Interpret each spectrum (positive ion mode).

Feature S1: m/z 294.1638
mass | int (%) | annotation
99.0452 | 18 | 
102.1253 | 19 | 
106.0748 | 21 | 
108.0580 | 20 | 
109.9614 | 23 | 
129.0703 | 20 | C10H9+
142.0665 | 38 | C10H8N+
142.8861 | 18 | 
143.0712 | 22 | 
145.0497 | 20 | 
145.0688 | 20 | 
152.9496 | 20 | 
155.0743 | 38 | 
167.0780 | 24 | 
168.0813 | 51 | C12H10N+
169.0878 | 34 | 
170.0952 | 100 | C12H12N+
170.1350 | 21 | 
170.8185 | 18 | 
171.0983 | 39 | 
184.0805 | 20 | 
184.1118 | 62 | C13H14N+
185.1077 | 21 | C12H13N2+
202.1106 | 23 | 
203.9171 | 26 | 
239.8831 | 19 | 
255.1208 | 19 | 
266.0698 | 22 | 
Assignment: Tentatively ondansetron, Cc1nccn1CC1CCc2c(c3ccccc3n2C)C1=O (C18H19N3O, [M+H]+). A better scan would help confirm this. Confidence 0.51. Retention 200 s.
Possible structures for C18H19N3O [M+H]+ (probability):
  ondansetron, Cc1nccn1CC1CCc2c(c3ccccc3n2C)C1=O 0.51
  Cc1cn(CC2CCc3c(c4ccccc4n3C)C2=O)cn1 0.04
  Cc1cncn1CC1CCc2c(c3ccccc3n2C)C1=O 0.03
  not listed 0.42

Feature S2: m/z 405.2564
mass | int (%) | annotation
59.9067 | 8 | 
89.0094 | 7 | C3H2N2Na+
112.9239 | 8 | 
119.0495 | 6 | C8H7O+ (*C(=O)c1cccc(C)c1)
131.9071 | 7 | 
134.8284 | 9 | 
143.0027 | 8 | 
143.0360 | 9 | 
160.1837 | 4 | 
175.7861 | 7 | 
180.8410 | 8 | 
202.1871 | 9 | 
214.1211 | 100 | 
215.1250 | 26 | 
216.1370 | 8 | 
223.1244 | 8 | C15H15N2+
232.1357 | 9 | 
233.1342 | 9 | C18H17+
236.1525 | 7 | 
252.1003 | 8 | 
252.9257 | 9 | 
266.9147 | 8 | 
293.0742 | 9 | 
304.1795 | 6 | 
331.9410 | 12 | 
338.2366 | 9 | 
347.0563 | 8 | 
363.2209 | 7 | 
Assignment: [2M+Na]+ of C12H17NO, probably DEET, CCN(CC)C(=O)c1cccc(C)c1. This ion alone may not settle the call. Confidence 0.81. Retention 265 s.

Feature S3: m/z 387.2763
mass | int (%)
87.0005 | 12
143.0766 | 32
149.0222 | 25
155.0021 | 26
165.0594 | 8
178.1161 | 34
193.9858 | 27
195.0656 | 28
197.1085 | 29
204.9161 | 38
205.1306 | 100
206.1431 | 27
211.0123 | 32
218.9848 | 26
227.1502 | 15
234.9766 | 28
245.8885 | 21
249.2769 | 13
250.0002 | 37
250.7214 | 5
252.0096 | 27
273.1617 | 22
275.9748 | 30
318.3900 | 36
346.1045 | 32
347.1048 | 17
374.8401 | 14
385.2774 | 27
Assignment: Best ion formula, uncertain: C20H36N4NaO2+. A better scan would help confirm this. Some main peaks are unassigned, so the spectrum may be mixed. Retention 216 s.

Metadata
Instrument: maXis
Dose: 10 µM
Run type: standard
Extract: methanol
Dataset: NIH Pharmacologically Active Library
